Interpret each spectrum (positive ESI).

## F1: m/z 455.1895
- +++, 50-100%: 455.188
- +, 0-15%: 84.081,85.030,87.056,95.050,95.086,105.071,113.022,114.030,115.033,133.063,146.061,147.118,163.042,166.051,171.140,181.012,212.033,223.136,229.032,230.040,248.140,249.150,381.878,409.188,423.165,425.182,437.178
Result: Best ion formula, uncertain: C24H25F2N4O3+. Confidence 0.51. It comes off at 216 s.
Peaks: 84.081 C5H10N+; 87.056 C3H7N2O+; 95.086 C7H11+; 113.022 C3H3N3O2+•; 114.030 C3H4N3O2+; 133.063 C7H7N3+•; 146.061 C6H9FNO2+; 423.165 C23H21F2N4O2+ (CH4O lost); 437.178 C24H23F2N4O2+ (H2O lost); 455.188 C24H25F2N4O3+ precursor

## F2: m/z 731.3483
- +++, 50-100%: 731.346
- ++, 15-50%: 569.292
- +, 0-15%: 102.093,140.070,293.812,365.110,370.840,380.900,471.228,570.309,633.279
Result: Ion C33H56NaO16+, likely [M+Na]+ of C33H56O16; structure open. Another ion of the same compound would help confirm this. Confidence 0.77. It comes off at 216 s.
Peaks: 365.110 C14H21O11+; 569.292 C27H46NaO11+; 633.279 C29H45O15+ (C4H11NaO lost); 731.346 C33H56NaO16+ precursor

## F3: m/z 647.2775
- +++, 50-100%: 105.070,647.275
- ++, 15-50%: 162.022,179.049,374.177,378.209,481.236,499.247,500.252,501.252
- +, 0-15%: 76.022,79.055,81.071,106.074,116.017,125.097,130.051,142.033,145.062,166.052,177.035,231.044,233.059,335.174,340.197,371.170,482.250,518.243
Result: Low-mass fragments fit 130.051 C5H8NO3+, 105.070 C8H9+, 81.071 C6H9+, 79.055 C6H7+. Formula: undetermined. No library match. It comes off at 222 s.

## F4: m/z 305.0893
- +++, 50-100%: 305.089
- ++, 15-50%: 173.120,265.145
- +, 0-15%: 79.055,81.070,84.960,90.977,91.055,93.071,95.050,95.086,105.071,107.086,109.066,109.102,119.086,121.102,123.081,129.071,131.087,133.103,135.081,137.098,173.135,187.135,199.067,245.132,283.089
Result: Best ion formula, uncertain: C16H14N2NaO3+. A better scan would help confirm this. It comes off at 216 s.

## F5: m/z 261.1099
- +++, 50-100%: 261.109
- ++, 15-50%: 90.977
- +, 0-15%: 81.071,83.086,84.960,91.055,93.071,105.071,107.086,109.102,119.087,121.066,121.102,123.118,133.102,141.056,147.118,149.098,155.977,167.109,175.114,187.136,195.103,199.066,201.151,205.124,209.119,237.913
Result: Best ion formula, uncertain: C13H18NaO4+. Another ion of the same compound would help confirm this. It comes off at 220 s.

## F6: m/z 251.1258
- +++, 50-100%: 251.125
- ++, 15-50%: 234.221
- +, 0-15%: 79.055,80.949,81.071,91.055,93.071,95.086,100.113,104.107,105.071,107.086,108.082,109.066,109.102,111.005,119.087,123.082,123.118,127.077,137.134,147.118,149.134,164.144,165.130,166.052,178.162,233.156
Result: Composition C12H20NaO4+; not identified further. Another ion of the same compound would help confirm this. It comes off at 221 s.

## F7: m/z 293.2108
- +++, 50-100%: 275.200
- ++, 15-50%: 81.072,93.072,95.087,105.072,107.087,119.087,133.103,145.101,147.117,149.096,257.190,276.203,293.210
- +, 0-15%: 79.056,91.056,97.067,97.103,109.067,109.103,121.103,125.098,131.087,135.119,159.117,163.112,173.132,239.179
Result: Composition C18H29O3+; not identified further. A better scan would help confirm this. Much of the strong signal is not assigned to this ion. It comes off at 214 s.

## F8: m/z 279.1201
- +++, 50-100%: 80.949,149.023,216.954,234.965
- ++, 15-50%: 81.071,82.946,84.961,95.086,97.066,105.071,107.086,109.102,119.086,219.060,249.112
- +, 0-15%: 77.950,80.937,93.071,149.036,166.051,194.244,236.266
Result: Low-mass fragments fit 119.086 C9H11+, 109.102 C8H13+, 107.086 C8H11+, 105.071 C8H9+, 95.086 C7H11+, 93.071 C7H9+, 81.071 C6H9+. Formula: undetermined. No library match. It comes off at 217 s.

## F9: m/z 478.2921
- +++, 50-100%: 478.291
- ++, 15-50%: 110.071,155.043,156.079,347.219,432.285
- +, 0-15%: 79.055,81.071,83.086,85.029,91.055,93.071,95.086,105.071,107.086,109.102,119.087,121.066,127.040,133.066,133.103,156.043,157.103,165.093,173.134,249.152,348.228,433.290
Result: Mass differences fit CH2O2 to 432.285. Low-mass fragments fit 127.040 C6H7O3+, 121.066 C8H9O+, 109.102 C8H13+, 107.086 C8H11+, 105.071 C8H9+, 95.086 C7H11+, 93.071 C7H9+, 91.055 C7H7+, 85.029 C4H5O2+, 83.086 C6H11+, 81.071 C6H9+, 79.055 C6H7+. Formula: undetermined. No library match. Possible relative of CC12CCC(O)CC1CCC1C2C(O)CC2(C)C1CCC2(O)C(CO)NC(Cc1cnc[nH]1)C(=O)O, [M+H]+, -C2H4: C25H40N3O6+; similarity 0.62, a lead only. It comes off at 214 s.

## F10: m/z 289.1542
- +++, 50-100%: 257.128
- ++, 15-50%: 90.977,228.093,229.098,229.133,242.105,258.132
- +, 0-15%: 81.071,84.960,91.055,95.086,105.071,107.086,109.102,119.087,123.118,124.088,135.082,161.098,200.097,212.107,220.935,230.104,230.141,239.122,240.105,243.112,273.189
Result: Ion C16H21N2O3+, likely [M+H]+ of C16H20N2O3; structure open. A better scan would help confirm this. Confidence 0.82. It comes off at 220 s.
Peaks: 81.071 C6H9+; 95.086 C7H11+; 212.107 C14H14NO+ (C2H7NO2 lost); 229.098 C13H13N2O2+ (C3H8O lost); 229.133 C14H17N2O+ (C2H4O2 lost); 242.105 C14H14N2O2+•; 243.112 C14H15N2O2+ (C2H6O lost); 257.128 C15H17N2O2+ (CH4O lost)

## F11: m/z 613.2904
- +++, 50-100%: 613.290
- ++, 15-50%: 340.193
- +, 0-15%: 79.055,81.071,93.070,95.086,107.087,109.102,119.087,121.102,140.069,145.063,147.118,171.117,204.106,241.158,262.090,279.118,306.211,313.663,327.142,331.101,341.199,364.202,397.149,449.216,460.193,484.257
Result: Low-mass fragments fit 171.117 C13H15+, 109.102 C8H13+, 107.087 C8H11+, 95.086 C7H11+, 93.070 C7H9+, 81.071 C6H9+, 79.055 C6H7+. Formula: undetermined. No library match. It comes off at 219 s.

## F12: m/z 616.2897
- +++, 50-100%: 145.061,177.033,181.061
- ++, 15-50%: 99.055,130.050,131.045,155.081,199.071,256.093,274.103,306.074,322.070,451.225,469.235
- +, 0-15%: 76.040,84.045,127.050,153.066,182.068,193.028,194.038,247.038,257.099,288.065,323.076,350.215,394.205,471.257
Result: Low-mass fragments fit 145.061 C5H9N2O3+, 130.050 C5H8NO3+, 127.050 C5H7N2O2+, 99.055 C4H7N2O+, 84.045 C4H6NO+, 76.040 C2H6NO2+. Formula: undetermined. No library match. It comes off at 215 s.

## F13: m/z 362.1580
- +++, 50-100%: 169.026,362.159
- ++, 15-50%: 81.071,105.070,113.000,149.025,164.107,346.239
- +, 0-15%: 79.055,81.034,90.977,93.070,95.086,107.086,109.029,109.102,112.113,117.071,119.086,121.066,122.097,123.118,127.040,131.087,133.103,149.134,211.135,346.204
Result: Low-mass fragments fit 122.097 C8H12N+, 121.066 C8H9O+, 119.086 C9H11+, 117.071 C9H9+, 112.113 C7H14N+, 109.102 C8H13+, 109.029 C6H5O2+, 107.086 C8H11+, 105.070 C8H9+, 95.086 C7H11+, 93.070 C7H9+, 81.071 C6H9+, 81.034 C5H5O+, 79.055 C6H7+. Formula: undetermined. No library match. It comes off at 217 s.

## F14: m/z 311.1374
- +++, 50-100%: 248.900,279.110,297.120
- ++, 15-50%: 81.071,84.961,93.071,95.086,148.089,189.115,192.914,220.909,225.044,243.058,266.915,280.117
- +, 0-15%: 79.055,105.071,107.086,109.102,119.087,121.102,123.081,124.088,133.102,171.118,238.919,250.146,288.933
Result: Ion C16H20N2NaO3+, likely [M+Na]+ of C16H20N2O3; structure open. Another ion of the same compound would help confirm this. Confidence 0.78. It comes off at 219 s.
Peaks: 79.055 C6H7+; 81.071 C6H9+; 93.071 C7H9+; 95.086 C7H11+; 105.071 C8H9+; 107.086 C8H11+; 109.102 C8H13+; 123.081 C8H11O+; 133.102 C10H13+; 148.089 C10H12O+•; 189.115 C12H15NO+•; 279.110 C15H16N2NaO2+ (CH4O lost); 280.117 C15H17N2NaO2+•; 297.120 C15H18N2NaO3+ (CH2 lost)

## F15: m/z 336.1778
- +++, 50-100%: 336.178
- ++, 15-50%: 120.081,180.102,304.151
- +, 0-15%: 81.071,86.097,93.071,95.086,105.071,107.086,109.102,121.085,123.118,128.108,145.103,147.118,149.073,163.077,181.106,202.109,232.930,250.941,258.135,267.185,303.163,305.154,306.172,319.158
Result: Mass differences fit CH4O to 304.151. Low-mass fragments fit 120.081 C8H10N+, 109.102 C8H13+, 105.071 C8H9+, 95.086 C7H11+, 93.071 C7H9+, 86.097 C5H12N+, 81.071 C6H9+. Commonly read as 120.081 (phenylalanine immonium), 86.097 (leucine or isoleucine immonium), though other structures fit. Formula: undetermined. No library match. It comes off at 221 s.

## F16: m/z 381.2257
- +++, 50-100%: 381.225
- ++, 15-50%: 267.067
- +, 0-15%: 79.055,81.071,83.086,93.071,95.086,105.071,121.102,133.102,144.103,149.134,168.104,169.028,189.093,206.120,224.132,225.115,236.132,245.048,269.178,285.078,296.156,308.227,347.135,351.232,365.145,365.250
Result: Best ion formula, uncertain: C21H33O6+. A better scan would help confirm this. It comes off at 214 s.

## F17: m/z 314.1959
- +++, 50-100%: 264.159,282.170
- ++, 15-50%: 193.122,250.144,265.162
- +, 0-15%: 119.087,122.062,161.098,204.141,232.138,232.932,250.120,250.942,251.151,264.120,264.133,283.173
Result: Best ion formula, uncertain: C16H28NO5+. Confidence 0.51. It comes off at 220 s.
Peaks: 193.122 C12H17O2+; 250.144 C14H20NO3+ (C2H8O2 lost); 264.159 C15H22NO3+ (CH6O2 lost); 282.170 C15H24NO4+ (CH4O lost)

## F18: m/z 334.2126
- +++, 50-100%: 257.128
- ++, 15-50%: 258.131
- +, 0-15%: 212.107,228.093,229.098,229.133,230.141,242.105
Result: Best ion formula, uncertain: C18H28N3O3+. Confidence 0.80. It comes off at 218 s.
Peaks: 229.133 C14H17N2O+; 257.128 C15H17N2O2+ (C3H11NO lost)

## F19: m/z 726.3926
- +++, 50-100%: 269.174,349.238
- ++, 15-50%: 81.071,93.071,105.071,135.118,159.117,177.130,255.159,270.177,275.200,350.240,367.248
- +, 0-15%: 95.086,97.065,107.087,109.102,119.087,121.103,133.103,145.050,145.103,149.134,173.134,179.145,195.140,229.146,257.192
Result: Ion C33H60NO16+, likely [M+NH4]+ of C33H56O16; structure open. Confidence 0.80. It comes off at 218 s.
Peaks: 81.071 C6H9+; 93.071 C7H9+; 95.086 C7H11+; 97.065 C6H9O+; 105.071 C8H9+; 109.102 C8H13+; 145.050 C6H9O4+; 159.117 C12H15+; 229.146 C15H19NO+•; 255.159 C14H23O4+; 269.174 C15H25O4+; 275.200 C18H27O2+; 349.238 C21H33O4+; 367.248 C21H35O5+

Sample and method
Sample origin: Zea mays with Bacillus subtilis
Mass spectrometer: Q-Exactive
Preparation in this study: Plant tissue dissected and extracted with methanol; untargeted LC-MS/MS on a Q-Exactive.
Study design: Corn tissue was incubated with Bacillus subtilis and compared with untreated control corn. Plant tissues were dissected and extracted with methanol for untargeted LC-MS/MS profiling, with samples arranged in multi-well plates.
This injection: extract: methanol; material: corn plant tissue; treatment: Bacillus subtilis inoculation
Title: Corn-Bacillus Interaction V
